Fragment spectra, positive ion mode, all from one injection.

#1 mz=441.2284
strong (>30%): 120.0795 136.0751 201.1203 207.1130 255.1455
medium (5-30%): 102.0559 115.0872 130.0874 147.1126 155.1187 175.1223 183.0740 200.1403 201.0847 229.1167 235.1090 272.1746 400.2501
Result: Fragments with one fitting formula: 155.1187 C8H15N2O+, 130.0874 C6H12NO2+, 115.0872 C5H11N2O+, 102.0559 C4H8NO2+. Retention 3.0 min.

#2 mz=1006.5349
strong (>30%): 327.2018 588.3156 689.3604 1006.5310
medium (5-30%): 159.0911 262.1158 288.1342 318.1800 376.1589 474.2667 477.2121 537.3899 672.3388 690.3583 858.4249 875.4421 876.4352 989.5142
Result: Neutral losses: NH3 to 989.5142. Retention 4.3 min.

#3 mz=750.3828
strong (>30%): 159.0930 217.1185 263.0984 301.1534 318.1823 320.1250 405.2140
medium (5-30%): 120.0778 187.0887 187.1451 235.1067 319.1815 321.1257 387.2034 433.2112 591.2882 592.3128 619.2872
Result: Ion C38H52N7O9+, likely [M+H]+ of C38H51N7O9; structure open. Confidence 0.85. Retention 4.3 min.
Assigned peaks: 319.1815 C21H23N2O+; 301.1534 C17H21N2O3+; 263.0984 C8H15N4O6+; 235.1067 C12H15N2O3+; 187.1451 C9H19N2O2+

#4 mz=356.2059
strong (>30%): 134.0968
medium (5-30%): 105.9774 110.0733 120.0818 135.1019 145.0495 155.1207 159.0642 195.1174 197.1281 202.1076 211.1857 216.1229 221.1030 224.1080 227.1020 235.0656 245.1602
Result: Tentative formulas, best first: C18H30NO6+ (score 0.55, explains 74%). Under C18H30NO6+: peaks explained: 224.1080 C15H14NO+, 221.1030 C9H17O6+, 216.1229 C10H18NO4+, 202.1076 C9H16NO4+, 195.1174 C15H15+, 159.0642 C7H11O4+, 145.0495 C6H9O4+. Retention 3.5 min.

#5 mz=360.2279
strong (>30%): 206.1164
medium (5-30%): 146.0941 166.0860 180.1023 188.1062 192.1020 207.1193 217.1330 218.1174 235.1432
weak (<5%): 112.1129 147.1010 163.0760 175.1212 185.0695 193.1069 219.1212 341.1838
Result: Ion formula probably C20H30N3O3+. Confidence 0.73. Retention 3.6 min.
Assigned peaks: 235.1432 C13H19N2O2+; 218.1174 C13H16NO2+; 217.1330 C13H17N2O+; 206.1164 C12H16NO2+; 192.1020 C11H14NO2+; 188.1062 C12H14NO+; 180.1023 C10H14NO2+; 166.0860 C9H12NO2+; 147.1010 C7H15O3+; 112.1129 C7H14N+

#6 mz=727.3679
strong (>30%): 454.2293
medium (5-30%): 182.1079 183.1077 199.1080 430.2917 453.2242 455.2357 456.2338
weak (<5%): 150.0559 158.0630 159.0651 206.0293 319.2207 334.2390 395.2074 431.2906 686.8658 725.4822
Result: Not annotated. Retention 6.9 min.

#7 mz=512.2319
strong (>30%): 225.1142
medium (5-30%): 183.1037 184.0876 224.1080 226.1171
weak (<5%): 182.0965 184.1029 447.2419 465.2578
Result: Tentative formulas, best first: C21H38NO13+ (score 0.33, explains 89%). Retention 4.8 min.

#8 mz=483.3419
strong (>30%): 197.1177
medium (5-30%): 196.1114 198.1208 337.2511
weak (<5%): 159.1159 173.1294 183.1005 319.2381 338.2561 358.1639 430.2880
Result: Ion formula probably C26H47N2O6+. Another ion of the same compound would help confirm this. Confidence 0.86. Retention 4.5 min.
Assigned peaks: 197.1177 C11H17O3+; 196.1114 C14H14N+; 183.1005 C10H15O3+

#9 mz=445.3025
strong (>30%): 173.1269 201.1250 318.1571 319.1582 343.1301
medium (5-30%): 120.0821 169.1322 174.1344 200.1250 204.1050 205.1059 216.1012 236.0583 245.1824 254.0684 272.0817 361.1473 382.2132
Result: No annotation. Retention 3.6 min.

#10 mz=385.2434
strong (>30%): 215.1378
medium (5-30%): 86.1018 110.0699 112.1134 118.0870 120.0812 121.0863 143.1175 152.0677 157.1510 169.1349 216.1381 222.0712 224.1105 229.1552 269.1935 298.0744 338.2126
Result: Fragments with one fitting formula: 120.0812 C8H10N+, 118.0870 C5H12NO2+. Retention 2.9 min.

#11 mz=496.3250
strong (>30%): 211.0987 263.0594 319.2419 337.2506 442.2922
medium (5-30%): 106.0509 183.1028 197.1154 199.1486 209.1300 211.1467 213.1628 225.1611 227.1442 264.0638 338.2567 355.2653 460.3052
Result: Likely Ser-CA, CC(CCC(=O)NC(CO)C(=O)O)C1CCC2C3C(O)CC4CC(O)CCC4(C)C3CC(O)C12C or a close isomer (C27H45NO7, [M+H]+). Confidence 0.84. Retention 4.6 min.
Assigned peaks: 460.3052 C27H42NO5+; 442.2922 C27H40NO4+; 355.2653 C24H35O2+; 337.2506 C24H33O+; 319.2419 C24H31+; 227.1442 C16H19O+; 225.1611 C17H21+; 213.1628 C16H21+; 211.1467 C16H19+; 209.1300 C16H17+; 199.1486 C15H19+; 197.1154 C11H17O3+; 183.1028 C10H15O3+; 106.0509 C3H8NO3+
Chance of each structure for C27H45NO7 [M+H]+: Ser-CA, CC(CCC(=O)NC(CO)C(=O)O)C1CCC2C3C(O)CC4CC(O)CCC4(C)C3CC(O)C12C: 10%; not listed: 90%

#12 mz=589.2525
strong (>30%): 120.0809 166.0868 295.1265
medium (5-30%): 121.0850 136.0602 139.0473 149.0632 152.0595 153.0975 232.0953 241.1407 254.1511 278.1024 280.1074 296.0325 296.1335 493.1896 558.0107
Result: Ion formula C28H37N4O10+; adduct and structure open. A better scan would help confirm this. Confidence 0.93. Retention 1.3 min.
Assigned peaks: 493.1896 C22H29N4O9+; 296.1335 C11H22NO8+; 280.1074 C16H14N3O2+; 278.1024 C14H16NO5+; 232.0953 C13H14NO3+; 166.0868 C9H12NO2+; 136.0602 C4H10NO4+; 120.0809 C8H10N+

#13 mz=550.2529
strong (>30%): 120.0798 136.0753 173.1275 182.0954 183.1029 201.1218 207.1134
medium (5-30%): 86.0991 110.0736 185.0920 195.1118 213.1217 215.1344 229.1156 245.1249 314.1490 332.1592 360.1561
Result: Not annotated. Retention 3.2 min.

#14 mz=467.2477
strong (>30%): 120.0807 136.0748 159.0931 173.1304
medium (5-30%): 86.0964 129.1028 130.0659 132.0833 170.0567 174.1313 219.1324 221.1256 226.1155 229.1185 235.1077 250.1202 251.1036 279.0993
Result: Fragments with one fitting formula: 120.0807 C8H10N+, 86.0964 C5H12N+. Retention 3.1 min.

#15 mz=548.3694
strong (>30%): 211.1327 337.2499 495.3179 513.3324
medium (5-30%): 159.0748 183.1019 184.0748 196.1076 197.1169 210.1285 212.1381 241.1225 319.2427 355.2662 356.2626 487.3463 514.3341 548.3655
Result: Ion formula probably C30H50N3O6+. Confidence 0.82. Retention 5.1 min.
Assigned peaks: 548.3655 precursor; 513.3324 C30H45N2O5+; 495.3179 C30H43N2O4+; 241.1225 C16H17O2+; 211.1327 C12H19O3+; 210.1285 C15H16N+; 197.1169 C11H17O3+; 196.1076 C9H14N3O2+; 184.0748 C12H10NO+; 183.1019 C10H15O3+; 159.0748 C6H11N2O3+

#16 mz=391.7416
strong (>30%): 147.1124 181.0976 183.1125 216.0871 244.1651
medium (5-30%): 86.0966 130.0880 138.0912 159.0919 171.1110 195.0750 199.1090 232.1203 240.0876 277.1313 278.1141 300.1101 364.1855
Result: Fragments with one fitting formula: 86.0966 C5H12N+. Retention 2.8 min.

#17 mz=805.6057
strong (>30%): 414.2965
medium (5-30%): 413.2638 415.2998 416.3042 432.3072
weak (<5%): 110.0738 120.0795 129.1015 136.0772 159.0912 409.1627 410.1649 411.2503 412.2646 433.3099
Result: Ion formula probably C48H82N2NaO6+. Confidence 0.62. Retention 5.5 min.

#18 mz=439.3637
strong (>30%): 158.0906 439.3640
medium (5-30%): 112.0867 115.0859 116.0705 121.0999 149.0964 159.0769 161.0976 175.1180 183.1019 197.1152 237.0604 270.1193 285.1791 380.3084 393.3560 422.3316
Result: Probably FA 18:1 amide of arginine, C24H46N4O3, as [M+H]+. Confidence 0.76. Retention 6.4 min.
Assigned peaks: 439.3640 precursor; 393.3560 C23H45N4O+; 183.1019 C10H15O3+; 175.1180 C6H15N4O2+; 159.0769 C6H11N2O3+; 158.0906 C6H12N3O2+; 149.0964 C10H13O+; 121.0999 C9H13+; 116.0705 C5H10NO2+; 115.0859 C5H11N2O+; 112.0867 C5H10N3+

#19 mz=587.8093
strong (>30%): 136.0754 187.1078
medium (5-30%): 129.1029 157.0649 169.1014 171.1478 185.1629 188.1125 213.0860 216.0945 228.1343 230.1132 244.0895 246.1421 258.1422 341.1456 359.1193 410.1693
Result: Fragments with one fitting formula: 169.1014 C13H13+. Retention 2.7 min.

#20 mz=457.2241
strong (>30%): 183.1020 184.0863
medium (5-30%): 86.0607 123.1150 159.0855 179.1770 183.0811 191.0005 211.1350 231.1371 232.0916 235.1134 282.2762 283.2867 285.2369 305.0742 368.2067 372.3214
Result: Fragments with one fitting formula: 86.0607 C4H8NO+. Retention 5.9 min.

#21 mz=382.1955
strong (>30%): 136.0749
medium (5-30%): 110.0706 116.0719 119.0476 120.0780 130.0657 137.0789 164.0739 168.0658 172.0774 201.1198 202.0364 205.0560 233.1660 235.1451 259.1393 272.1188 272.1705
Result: Ion C18H28N3O6+, likely [M+H]+ of C18H27N3O6; structure open. Confidence 0.76. Retention 2.6 min.
Assigned peaks: 235.1451 C13H19N2O2+; 233.1660 C14H21N2O+; 168.0658 C8H10NO3+; 136.0749 C8H10NO+; 130.0657 C9H8N+; 116.0719 C5H10NO2+; 110.0706 C5H8N3+
Chance of each structure for C18H27N3O6 [M+H]+: Tyr-Ser-Leu, CC(C)CC(NC(=O)C(CO)NC(=O)C(N)Cc1ccc(O)cc1)C(=O)O: 15%; Tyr-Val-Thr, CC(C)C(NC(=O)C(N)Cc1ccc(O)cc1)C(=O)NC(C(=O)O)C(C)O: 9%; Tyr-Leu-Ser, CC(C)CC(NC(=O)C(N)Cc1ccc(O)cc1)C(=O)NC(CO)C(=O)O: 4%; Tyr-Ser-Ile, CCC(C)C(NC(=O)C(CO)NC(=O)C(N)Cc1ccc(O)cc1)C(=O)O: 3%; not listed: 69%

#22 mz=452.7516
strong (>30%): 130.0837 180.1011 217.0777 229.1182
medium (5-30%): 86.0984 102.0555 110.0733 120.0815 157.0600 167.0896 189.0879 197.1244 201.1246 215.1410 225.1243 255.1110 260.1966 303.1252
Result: Fragments with one fitting formula: 102.0555 C4H8NO2+. Retention 3.3 min.

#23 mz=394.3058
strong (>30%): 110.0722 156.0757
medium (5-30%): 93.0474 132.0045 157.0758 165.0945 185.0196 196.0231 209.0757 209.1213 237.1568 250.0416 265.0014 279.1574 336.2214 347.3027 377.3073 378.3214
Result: Ion C22H40N3O3+, likely [M+H]+ of C22H39N3O3; structure open. Confidence 0.81. Retention 6.1 min.
Assigned peaks: 237.1568 C13H21N2O2+; 157.0758 C10H9N2+; 156.0757 C6H10N3O2+
Chance of each structure for C22H39N3O3 [M+H]+: C16:0 N-Acyl Histidine, CCCCCCCCCCCCCCCC(=O)NC(Cc1cnc[nH]1)C(=O)O: 24%; not listed: 76%

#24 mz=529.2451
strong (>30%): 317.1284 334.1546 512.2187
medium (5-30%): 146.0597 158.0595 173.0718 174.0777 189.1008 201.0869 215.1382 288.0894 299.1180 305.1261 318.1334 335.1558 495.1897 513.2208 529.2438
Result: Neutral losses: NH3 to 512.2187. Tentative formulas, best first: C23H37N4O10+ (score 0.13, explains 96%); C30H33N4O5+ (score 0.12, explains 96%); C35H33N2O3+ (score 0.11, explains 92%). Retention 2.9 min.

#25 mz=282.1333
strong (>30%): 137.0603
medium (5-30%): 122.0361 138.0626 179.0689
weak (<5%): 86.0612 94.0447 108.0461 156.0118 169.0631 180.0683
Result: Ion formula probably C14H20NO5+. Confidence 0.62. Retention 2.6 min.
Assigned peaks: 179.0689 C10H11O3+; 137.0603 C8H9O2+

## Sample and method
Sample origin: Mus musculus
Instrument: impact
This injection: extract: methanol-water (1:1); method: C18 RP-UHPLC, Bruker Maxis Impact, positive ESI; material: caecum tissue; health: healthy
Project: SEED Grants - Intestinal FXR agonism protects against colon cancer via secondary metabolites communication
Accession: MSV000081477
